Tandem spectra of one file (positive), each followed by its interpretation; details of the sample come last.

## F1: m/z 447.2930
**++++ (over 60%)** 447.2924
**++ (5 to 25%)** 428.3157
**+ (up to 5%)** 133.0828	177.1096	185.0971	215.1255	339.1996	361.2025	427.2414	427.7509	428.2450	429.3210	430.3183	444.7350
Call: Tentative composition C21H44NaO8+. Another ion of the same compound would help confirm this. RT 4.1 min.

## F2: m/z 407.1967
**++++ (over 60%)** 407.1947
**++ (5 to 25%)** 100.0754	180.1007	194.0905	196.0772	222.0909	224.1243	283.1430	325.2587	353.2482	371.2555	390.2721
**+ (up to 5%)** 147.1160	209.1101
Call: [M+H]+ of C24H26N2O4; best candidate, uncertain: Carvedilol, COc1ccccc1OCCNCC(O)COc1cccc2[nH]c3ccccc3c12. RT 4.1 min.

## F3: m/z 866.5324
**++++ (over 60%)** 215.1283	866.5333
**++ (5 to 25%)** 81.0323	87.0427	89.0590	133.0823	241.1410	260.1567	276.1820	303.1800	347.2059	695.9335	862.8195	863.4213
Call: Ion C39H80NO19+, likely [M+NH4]+ of C39H76O19; structure open. This scan alone may not settle the call. Confidence 0.89. RT 4.1 min.
Ranked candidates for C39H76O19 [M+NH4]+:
  17% O=C(O)CCCCCCCC(=O)OCCOCCOCCOCCOCCOCCOCCOCCOCCOCCOCCOCCOCCOCCOCCO (in silico)
  83% not listed
Peak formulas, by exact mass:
  81.0323: C5H5O+
  89.0590: C4H9O2+
  215.1283: C11H19O4+
  260.1567: C20H20+•
  303.1800: C15H27O6+
  347.2059: C17H31O7+
  866.5333: C39H80NO19+ precursor

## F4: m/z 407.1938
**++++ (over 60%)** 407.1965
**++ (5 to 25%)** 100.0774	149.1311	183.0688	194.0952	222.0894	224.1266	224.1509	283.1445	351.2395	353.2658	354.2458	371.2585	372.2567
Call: The ion is C24H27N2O4+. This scan alone may not settle the call. RT 4.1 min.

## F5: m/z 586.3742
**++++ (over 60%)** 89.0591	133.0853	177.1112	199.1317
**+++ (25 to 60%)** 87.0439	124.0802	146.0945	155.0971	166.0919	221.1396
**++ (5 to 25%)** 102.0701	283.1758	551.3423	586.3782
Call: By mass alone: 89.0591 C4H9O2+, 87.0439 C4H7O2+. Often a marker: 89.0591 (polyethylene glycol unit); isomers are possible. No confident formula. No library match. RT 4.1 min.

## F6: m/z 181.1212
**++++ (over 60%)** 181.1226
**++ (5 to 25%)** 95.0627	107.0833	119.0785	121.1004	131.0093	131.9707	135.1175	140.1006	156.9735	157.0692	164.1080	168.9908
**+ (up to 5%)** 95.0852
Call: The ion is C11H17O2+. This scan alone may not settle the call. RT 4.1 min.

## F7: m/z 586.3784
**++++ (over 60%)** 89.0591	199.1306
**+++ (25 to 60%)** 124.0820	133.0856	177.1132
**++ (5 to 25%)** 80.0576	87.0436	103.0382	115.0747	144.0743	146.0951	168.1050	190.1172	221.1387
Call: Tentative composition C27H56NO12+. This scan alone may not settle the call. RT 4.1 min.

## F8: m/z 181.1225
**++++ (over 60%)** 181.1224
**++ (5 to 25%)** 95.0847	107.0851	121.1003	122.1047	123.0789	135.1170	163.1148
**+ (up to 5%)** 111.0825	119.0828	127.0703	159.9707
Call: The ion is C11H17O2+. RT 4.1 min.

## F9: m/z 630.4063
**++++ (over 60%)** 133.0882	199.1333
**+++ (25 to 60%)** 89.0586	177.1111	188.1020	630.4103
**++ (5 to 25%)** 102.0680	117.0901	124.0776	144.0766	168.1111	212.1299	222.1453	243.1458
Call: By mass alone: 89.0586 C4H9O2+. Often a marker: 89.0586 (polyethylene glycol unit); isomers are possible. No confident formula. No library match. RT 4.1 min.

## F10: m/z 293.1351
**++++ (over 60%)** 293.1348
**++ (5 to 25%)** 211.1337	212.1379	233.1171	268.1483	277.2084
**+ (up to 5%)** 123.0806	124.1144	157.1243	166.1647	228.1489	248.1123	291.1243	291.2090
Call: Tentative composition C14H22NaO5+. This scan alone may not settle the call. RT 4.2 min.

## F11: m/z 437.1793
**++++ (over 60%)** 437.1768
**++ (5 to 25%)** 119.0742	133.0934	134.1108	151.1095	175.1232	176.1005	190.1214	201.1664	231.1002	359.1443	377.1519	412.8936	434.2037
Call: Tentative composition C20H30NaO9+. This scan alone may not settle the call. RT 4.2 min.

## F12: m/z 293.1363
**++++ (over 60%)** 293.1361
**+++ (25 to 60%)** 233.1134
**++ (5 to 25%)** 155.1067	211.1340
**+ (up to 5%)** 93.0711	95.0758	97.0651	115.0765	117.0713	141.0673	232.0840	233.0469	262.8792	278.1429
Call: Tentative composition C14H22NaO5+. Confidence 0.84. RT 4.2 min.
Peak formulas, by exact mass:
  97.0651: C6H9O+
  155.1067: C9H15O2+
  233.1134: C12H18NaO3+
  293.1361: C14H22NaO5+ precursor

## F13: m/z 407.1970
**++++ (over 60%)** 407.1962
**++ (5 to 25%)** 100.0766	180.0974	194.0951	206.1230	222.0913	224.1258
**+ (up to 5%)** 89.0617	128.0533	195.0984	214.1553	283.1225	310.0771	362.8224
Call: [M+H]+ of C24H26N2O4; best candidate, uncertain: Carvedilol, COc1ccccc1OCCNCC(O)COc1cccc2[nH]c3ccccc3c12. RT 4.2 min.

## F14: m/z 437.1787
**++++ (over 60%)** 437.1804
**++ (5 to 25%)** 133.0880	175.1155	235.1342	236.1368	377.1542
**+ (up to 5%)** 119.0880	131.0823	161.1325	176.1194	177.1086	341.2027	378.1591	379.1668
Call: The ion is C20H30NaO9+. This scan alone may not settle the call. RT 4.2 min.

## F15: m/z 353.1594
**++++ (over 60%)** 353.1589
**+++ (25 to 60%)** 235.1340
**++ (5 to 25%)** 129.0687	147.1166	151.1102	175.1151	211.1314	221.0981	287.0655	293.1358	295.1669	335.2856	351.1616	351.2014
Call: Tentative composition C16H26NaO7+. This scan alone may not settle the call. RT 4.2 min.

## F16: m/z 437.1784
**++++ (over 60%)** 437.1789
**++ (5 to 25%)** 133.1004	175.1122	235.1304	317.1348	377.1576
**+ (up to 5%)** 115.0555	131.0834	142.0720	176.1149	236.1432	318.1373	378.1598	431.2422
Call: Tentative composition C20H30NaO9+. Confidence 0.82. RT 4.2 min.
Peak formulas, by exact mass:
  175.1122: C12H15O+
  235.1304: C12H20NaO3+
  317.1348: C16H22NaO5+
  437.1789: C20H30NaO9+ precursor

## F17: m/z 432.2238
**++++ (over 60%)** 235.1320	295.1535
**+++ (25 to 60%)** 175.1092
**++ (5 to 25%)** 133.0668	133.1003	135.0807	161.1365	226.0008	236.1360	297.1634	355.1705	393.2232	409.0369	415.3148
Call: Tentative composition C20H34NO9+. This scan alone may not settle the call. Confidence 0.82. RT 4.3 min.
Peak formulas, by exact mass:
  135.0807: C9H11O+
  235.1320: C14H19O3+
  295.1535: C16H23O5+

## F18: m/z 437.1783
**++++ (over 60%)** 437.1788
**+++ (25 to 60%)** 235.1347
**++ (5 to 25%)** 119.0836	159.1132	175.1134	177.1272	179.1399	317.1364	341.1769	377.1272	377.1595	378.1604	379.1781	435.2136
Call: Tentative composition C20H30NaO9+. This scan alone may not settle the call. RT 4.3 min.

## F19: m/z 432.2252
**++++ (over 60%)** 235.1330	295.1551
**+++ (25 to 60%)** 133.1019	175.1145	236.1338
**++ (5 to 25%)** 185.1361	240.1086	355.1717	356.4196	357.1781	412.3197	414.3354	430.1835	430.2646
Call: Tentative composition C20H34NO9+. This scan alone may not settle the call. Confidence 0.79. RT 4.3 min.
Peak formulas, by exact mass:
  235.1330: C14H19O3+
  240.1086: C8H18NO7+
  295.1551: C16H23O5+
  357.1781: C17H27NO7+•

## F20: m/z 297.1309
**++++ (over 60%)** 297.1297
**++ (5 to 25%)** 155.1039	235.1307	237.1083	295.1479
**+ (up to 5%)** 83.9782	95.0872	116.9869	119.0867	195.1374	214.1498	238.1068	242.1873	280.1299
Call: Ion C13H22NaO6+, likely [M+Na]+ of C13H22O6; structure open. RT 4.3 min.

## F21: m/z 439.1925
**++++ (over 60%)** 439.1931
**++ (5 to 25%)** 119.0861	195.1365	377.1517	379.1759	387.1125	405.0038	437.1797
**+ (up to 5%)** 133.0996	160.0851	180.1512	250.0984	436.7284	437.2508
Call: Tentative composition C20H32NaO9+. This scan alone may not settle the call. RT 4.3 min.

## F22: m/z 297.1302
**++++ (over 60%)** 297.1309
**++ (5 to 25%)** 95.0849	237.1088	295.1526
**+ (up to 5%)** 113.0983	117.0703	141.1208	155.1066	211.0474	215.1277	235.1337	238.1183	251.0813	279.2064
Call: Tentative composition C13H22NaO6+. This scan alone may not settle the call. Confidence 0.81. RT 4.3 min.
Ranked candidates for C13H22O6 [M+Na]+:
  14% 4,7-diacetyloxyheptyl acetate, CC(=O)OCCCC(CCCOC(C)=O)OC(C)=O
  86% not listed
Peak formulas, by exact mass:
  95.0849: C7H11+
  117.0703: C9H9+
  155.1066: C9H15O2+
  215.1277: C11H19O4+
  237.1088: C11H18NaO4+
  297.1309: C13H22NaO6+ precursor

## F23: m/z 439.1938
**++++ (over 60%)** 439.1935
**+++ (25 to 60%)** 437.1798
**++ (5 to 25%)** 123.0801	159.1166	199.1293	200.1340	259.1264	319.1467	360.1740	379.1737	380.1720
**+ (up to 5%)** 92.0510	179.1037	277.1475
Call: Tentative composition C20H32NaO9+. This scan alone may not settle the call. RT 4.3 min.

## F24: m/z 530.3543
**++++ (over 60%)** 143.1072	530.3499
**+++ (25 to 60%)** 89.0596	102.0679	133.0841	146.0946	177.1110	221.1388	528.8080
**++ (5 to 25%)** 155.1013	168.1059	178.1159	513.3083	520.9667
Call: The ion is C24H52NO11+. This scan alone may not settle the call. RT 4.3 min.

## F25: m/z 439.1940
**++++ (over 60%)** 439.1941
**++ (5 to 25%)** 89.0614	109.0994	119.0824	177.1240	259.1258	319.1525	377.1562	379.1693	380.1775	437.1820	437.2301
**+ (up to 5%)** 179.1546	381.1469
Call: Tentative composition C20H32NaO9+. RT 4.3 min.

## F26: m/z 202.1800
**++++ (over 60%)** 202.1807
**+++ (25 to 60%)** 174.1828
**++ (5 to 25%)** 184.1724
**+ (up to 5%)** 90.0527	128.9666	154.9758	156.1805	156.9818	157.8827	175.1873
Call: The ion is C11H24NO2+. This scan alone may not settle the call. RT 4.3 min.

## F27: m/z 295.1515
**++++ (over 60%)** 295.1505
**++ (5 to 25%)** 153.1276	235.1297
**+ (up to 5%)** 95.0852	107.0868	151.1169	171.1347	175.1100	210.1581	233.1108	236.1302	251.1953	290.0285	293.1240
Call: Ion C14H24NaO5+, likely [M+Na]+ of C14H24O5; structure open. Confidence 0.75. RT 4.3 min.
Ranked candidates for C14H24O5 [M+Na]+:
  15% CC(=O)OC1CC(C(C)(C)O)C(OC(C)=O)CC1C
  5% CC(=O)OCC(C)(OC(C)=O)C1CCC(CO)CC1 (in silico)
  80% not listed
Peak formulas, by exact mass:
  95.0852: C7H11+
  153.1276: C10H17O+
  175.1100: C10H16NaO+
  235.1297: C12H20NaO3+
  295.1505: C14H24NaO5+ precursor

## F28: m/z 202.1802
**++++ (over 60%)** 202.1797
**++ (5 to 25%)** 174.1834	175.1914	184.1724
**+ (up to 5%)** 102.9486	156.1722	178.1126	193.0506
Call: The ion is C11H24NO2+. This scan alone may not settle the call. RT 4.4 min.

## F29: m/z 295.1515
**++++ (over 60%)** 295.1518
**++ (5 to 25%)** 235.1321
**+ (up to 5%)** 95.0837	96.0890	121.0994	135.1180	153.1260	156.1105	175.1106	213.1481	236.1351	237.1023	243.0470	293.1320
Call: Tentative composition C14H24NaO5+. Confidence 0.84. RT 4.4 min.
Ranked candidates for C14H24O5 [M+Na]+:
  10% CC(=O)OC1CC(C(C)(C)O)C(OC(C)=O)CC1C
  90% not listed
Peak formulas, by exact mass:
  175.1106: C12H15O+
  213.1481: C12H21O3+
  235.1321: C14H19O3+
  295.1518: C14H24NaO5+ precursor

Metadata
Organism or sample type: Homo sapiens
Instrument: maXis
Study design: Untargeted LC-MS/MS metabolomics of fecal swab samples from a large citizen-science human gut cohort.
Material: feces
Extract: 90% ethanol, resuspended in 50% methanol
Dataset: AmericanGut3K dataset
Accession: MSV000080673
